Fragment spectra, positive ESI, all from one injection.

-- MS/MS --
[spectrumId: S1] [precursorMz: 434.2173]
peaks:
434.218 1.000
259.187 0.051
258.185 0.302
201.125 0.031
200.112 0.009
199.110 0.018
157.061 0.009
[M+H]+ of C23H31NO7; a weak lead is dextrorphan O-glucuronide, CN1CCC23CCCCC2C1Cc1ccc(OC2OC(C(=O)O)C(O)C(O)C2O)cc13 or something close to it. Observed at 131 s.
Structure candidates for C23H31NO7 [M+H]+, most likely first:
- 68% dextrorphan O-glucuronide, CN1CCC23CCCCC2C1Cc1ccc(OC2OC(C(=O)O)C(O)C(O)C2O)cc13
- 3% C[N+]1(C2OC(C(=O)[O-])C(O)C(O)C2O)CCC23CCCCC2C1Cc1ccc(O)cc13 (in silico)
- 29% none of these
Peaks:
- 434.218 C23H32NO7+ (precursor)
- 258.185 C17H24NO+
- 201.125 C14H17O+
- 199.110 C14H15O+

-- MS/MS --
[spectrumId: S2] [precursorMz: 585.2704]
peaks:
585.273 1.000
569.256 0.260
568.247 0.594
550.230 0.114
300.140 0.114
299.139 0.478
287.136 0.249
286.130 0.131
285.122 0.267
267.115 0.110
Ion formula probably C33H37N4O6+. Likely class: Tetrapyrroles and derivatives. Observed at 174 s.
Structure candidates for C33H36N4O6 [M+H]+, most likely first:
- 10% C=CC1=C(C)C(=O)NC1=Cc1[nH]c(Cc2[nH]c(C=C3NC(=O)C(C)=C3C=C)c(C)c2CCC(=O)O)c(CCC(=O)O)c1C
- 3% C=C=c1c(C)c(O)[nH]c1=Cc1[nH]c(Cc2[nH]c(C=c3[nH]c(O)c(C)c3=C=C)c(C)c2CCC(=O)O)c(CCC(=O)O)c1C
- 3% C=CC1=C(C)C(=O)NC1=Cc1[nH]c(Cc2[nH]c(C=C3N=C4OCCC4=C3C)c(C)c2CCC(=O)O)c(CCC(=O)O)c1C
- 84% none of these
Peaks:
- 585.273 C33H37N4O6+ (precursor)
- 568.247 C33H34N3O6+ (loss of NH3)
- 550.230 C33H32N3O5+ (loss of H2O + NH3)
- 285.122 C16H17N2O3+
- 267.115 C21H15+

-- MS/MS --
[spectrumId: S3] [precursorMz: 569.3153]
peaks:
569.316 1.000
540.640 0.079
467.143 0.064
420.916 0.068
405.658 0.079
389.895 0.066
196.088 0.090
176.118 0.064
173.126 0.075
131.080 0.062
Composition C24H50NaO13+; not identified further. Another ion of the same compound would help confirm this. Observed at 159 s.

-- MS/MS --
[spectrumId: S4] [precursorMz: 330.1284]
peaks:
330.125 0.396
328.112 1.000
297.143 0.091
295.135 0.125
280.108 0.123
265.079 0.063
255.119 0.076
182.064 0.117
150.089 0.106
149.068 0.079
Ion formula probably C17H20N3O2S+. Observed at 176 s.

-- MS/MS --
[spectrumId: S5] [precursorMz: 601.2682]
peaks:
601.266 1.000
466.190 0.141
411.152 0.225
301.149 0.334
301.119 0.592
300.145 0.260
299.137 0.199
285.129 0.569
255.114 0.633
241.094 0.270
Ion C33H37N4O7+, likely [M+H]+ of C33H36N4O7; structure open. Likely class: Tetrapyrroles and derivatives. This scan alone may not settle the call. Observed at 172 s.
Peaks:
- 601.266 C33H37N4O7+ (precursor)
- 411.152 C22H23N2O6+
- 301.149 C12H21N4O5+
- 300.145 C14H22NO6+
- 299.137 C17H19N2O3+
- 285.129 C21H17O+

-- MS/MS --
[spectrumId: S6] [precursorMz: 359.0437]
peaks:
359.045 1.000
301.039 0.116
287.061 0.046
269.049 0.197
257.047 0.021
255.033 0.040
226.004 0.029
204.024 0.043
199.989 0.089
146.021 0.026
Ranked ion formulas (unconfirmed): C15H11N4O5S+ (94% of fragment height). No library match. Observed at 16 s.

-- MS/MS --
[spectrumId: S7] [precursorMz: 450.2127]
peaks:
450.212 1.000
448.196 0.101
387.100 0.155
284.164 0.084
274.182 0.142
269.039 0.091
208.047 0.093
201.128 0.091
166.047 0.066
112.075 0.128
Ion formula probably C23H32NO8+. This scan alone may not settle the call. Observed at 135 s.

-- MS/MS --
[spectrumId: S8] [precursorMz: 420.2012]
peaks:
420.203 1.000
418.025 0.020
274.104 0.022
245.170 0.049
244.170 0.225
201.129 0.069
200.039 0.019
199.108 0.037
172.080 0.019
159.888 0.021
Ion C22H30NO7+, likely [M+H]+ of C22H29NO7; structure open. This scan alone may not settle the call. Observed at 130 s.
Structure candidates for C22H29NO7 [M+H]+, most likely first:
- 35% O=C(O)C1OC(Oc2ccc3c(c2)C24CCCCC2C(C3)NCC4)C(O)C(O)C1O
- 9% O=C(O)C1OC(Oc2ccc3c(c2)C24CCNC(CC2)CC4CC3)C(O)C(O)C1O
- 56% none of these
Peaks:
- 420.203 C22H30NO7+ (precursor)
- 274.104 C15H16NO4+
- 244.170 C16H22NO+

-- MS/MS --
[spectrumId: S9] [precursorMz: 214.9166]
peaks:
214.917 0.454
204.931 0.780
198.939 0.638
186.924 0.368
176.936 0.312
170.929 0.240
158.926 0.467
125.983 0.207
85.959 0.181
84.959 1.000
Likely inorganic or metal-containing ion. Observed at 13 s.

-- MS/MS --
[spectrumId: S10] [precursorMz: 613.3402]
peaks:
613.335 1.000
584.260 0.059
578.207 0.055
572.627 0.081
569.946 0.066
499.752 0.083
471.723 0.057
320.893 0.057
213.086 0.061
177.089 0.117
Ion formula probably C26H54NaO14+. Another ion of the same compound would help confirm this. Observed at 161 s.

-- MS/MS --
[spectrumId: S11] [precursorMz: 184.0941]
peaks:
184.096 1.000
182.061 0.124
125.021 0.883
Composition C7H15NNaO3+; not identified further. This scan alone may not settle the call. Observed at 15 s.
Structure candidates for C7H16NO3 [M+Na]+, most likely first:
- 24% Carnitine, C[N+](C)(C)CC(O)CC(=O)O
- 76% none of these
Peaks:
- 184.096 C7H15NNaO3+ (precursor)
- 125.021 C4H6NaO3+ (loss of C3H9N)

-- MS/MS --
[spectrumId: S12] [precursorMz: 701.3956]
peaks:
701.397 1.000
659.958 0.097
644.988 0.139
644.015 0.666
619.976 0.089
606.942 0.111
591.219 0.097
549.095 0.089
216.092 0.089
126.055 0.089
Ion formula probably C30H62NaO16+. Another ion of the same compound would help confirm this. Observed at 165 s.

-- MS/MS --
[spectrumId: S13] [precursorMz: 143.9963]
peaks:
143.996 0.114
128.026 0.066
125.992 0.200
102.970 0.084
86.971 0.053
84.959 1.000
Reads as calcium adduct ion (CaC3H6NO3+). This scan alone may not settle the call. Observed at 13 s.

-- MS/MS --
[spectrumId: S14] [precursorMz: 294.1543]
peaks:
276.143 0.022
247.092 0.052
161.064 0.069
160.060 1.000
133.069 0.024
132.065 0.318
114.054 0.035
Ion C12H24NO7+, likely [M+H]+ of C12H23NO7; structure open. Observed at 24 s.
Peaks:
- 160.060 C6H10NO4+
- 132.065 C5H10NO3+

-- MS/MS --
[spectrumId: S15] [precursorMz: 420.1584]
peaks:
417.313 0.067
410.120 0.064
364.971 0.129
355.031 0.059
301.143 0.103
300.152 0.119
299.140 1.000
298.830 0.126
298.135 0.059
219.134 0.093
Ion formula probably C20H26N3O5S+. Observed at 182 s.
Structure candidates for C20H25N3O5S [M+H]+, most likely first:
- 18% Cc1ccc(O)c(OCC(=O)Nc2ccc(N3CCN(S(C)(=O)=O)CC3)cc2)c1 (in silico)
- 82% none of these
Peaks:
- 298.135 C17H20N3S+
- 219.134 C9H19N2O4+

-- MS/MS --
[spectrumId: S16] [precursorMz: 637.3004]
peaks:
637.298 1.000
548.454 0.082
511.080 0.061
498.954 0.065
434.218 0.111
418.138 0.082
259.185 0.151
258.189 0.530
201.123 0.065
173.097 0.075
Composition C31H45N2O12+; not identified further. This scan alone may not settle the call. Observed at 134 s.

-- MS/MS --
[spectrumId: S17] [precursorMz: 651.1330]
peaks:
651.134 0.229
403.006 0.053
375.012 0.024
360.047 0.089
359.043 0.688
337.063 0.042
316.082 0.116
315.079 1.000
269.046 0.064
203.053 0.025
Ranked ion formulas (unconfirmed): C30H28NaO15+ (98% of fragment height). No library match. Observed at 17 s.

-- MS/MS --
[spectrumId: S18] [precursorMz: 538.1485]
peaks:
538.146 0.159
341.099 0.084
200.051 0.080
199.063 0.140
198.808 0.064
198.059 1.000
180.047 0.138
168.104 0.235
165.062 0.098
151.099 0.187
Ion formula probably C23H28N3O10S+. Observed at 133 s.
Peaks:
- 538.146 C23H28N3O10S+ (precursor)
- 180.047 C9H10NOS+

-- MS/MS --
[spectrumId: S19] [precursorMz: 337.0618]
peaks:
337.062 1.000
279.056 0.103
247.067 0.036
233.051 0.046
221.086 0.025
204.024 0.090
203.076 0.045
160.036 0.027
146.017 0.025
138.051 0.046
Ion formula probably C10H9N8O6+. This scan alone may not settle the call. Observed at 16 s.
Structure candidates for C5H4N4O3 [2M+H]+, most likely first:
- 30% Uric acid, O=c1[nH]c(=O)c2[nH]c(O)nc2[nH]1
- 70% none of these
Peaks:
- 337.062 C10H9N8O6+ (precursor)
- 279.056 C8H7N8O4+ (loss of C2H2O2)
- 247.067 C8H7N8O2+ (loss of C2H2O4)

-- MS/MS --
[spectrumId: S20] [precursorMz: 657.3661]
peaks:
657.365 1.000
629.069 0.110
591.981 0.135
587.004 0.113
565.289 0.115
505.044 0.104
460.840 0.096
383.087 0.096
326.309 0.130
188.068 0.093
Ion formula probably C28H58NaO15+. Another ion of the same compound would help confirm this. Observed at 163 s.

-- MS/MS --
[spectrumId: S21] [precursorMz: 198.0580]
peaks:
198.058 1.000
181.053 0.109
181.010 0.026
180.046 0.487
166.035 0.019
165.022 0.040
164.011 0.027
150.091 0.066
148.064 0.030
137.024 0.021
Ion C9H12NO2S+, likely [M+H]+ of C9H11NO2S; structure open. Observed at 166 s.
Peaks:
- 198.058 C9H12NO2S+ (precursor)
- 180.046 C9H10NOS+ (loss of H2O)
- 150.091 C9H12NO+ (loss of OS)

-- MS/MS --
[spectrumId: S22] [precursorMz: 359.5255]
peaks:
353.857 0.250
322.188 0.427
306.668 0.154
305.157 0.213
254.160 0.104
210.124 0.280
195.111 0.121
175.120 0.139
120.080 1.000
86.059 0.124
Small ions: 86.059 C4H8NO+. No confident formula. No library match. Observed at 147 s.

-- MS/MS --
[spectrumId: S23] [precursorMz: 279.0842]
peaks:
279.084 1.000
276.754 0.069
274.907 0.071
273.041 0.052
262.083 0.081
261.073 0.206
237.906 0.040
Ion formula probably C12H16NaO6+. This scan alone may not settle the call. Observed at 162 s.

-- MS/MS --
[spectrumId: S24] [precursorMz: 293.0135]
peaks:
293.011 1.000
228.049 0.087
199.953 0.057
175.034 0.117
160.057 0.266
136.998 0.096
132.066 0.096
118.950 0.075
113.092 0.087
Composition C9H10N4NaO2S2+; not identified further. Likely class: Benzene and substituted derivatives. Another ion of the same compound would help confirm this. Observed at 148 s.
Peaks:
- 293.011 C9H10N4NaO2S2+ (precursor)
- 199.953 C3H3N3NaO2S2+ (loss of C6H7N)

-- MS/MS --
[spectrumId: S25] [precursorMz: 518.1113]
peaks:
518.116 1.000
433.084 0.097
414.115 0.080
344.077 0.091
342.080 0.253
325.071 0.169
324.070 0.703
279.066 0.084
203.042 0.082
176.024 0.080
Ion formula probably C24H22ClFN3O7+. Observed at 170 s.
Structure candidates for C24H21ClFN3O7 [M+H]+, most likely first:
- 32% 1-hydroxymidazolam beta-glucuronide, O=C(O)C1OC(OCc2ncc3n2-c2ccc(Cl)cc2C(c2ccccc2F)=NC3)C(O)C(O)C1O
- 13% 4-hydroxymidazolam beta-glucuronide, Cc1ncc2n1-c1ccc(Cl)cc1C(c1ccccc1F)=NC2OC1OC(C(=O)O)C(O)C(O)C1O
- 10% O=C(O)C1OC(OCc2cnc3n2-c2ccc(Cl)cc2C(c2ccccc2F)=NC3)C(O)C(O)C1O
- 45% none of these
Peaks:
- 518.116 C24H22ClFN3O7+ (precursor)
- 433.084 C22H19ClFO6+ (loss of C2H3N3O)
- 414.115 C21H21ClN3O4+
- 342.080 C18H14ClFN3O+
- 203.042 C4H12ClN2O5+

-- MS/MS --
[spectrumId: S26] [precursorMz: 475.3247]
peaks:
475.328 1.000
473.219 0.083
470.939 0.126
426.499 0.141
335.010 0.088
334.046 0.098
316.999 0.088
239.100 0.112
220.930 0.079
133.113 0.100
Composition C24H44N4NaO4+; not identified further. Another ion of the same compound would help confirm this. Observed at 162 s.

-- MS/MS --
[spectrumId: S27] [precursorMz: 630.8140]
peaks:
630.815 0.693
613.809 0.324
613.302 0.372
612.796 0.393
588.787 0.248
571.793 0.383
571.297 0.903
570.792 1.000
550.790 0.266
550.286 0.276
Neutral losses: C2H4O2 to 570.792. No confident formula. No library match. Observed at 154 s.

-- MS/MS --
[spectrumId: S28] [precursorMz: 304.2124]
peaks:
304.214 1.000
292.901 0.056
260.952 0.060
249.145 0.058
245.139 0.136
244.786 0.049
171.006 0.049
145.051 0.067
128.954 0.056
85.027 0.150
Composition C15H30NO5+; not identified further. This scan alone may not settle the call. Observed at 159 s.

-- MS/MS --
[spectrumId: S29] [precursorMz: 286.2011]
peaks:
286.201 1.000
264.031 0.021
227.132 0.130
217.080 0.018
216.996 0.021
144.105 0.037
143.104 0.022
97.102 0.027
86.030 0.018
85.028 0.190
Composition C15H28NO4+; not identified further. Observed at 173 s.

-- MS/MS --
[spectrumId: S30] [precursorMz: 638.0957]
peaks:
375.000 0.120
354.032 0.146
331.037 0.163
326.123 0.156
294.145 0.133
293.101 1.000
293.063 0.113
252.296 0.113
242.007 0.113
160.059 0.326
Ranked ion formulas (unconfirmed): C26H24NO18+ (88% of fragment height); C30H24NO13S+ (92% of fragment height). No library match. Observed at 26 s.

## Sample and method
Organism or sample type: Homo sapiens
MS platform: maXis
Study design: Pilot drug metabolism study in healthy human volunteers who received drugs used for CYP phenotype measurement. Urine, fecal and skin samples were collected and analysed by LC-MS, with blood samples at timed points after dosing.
Title: DrugMetabolism
Keywords: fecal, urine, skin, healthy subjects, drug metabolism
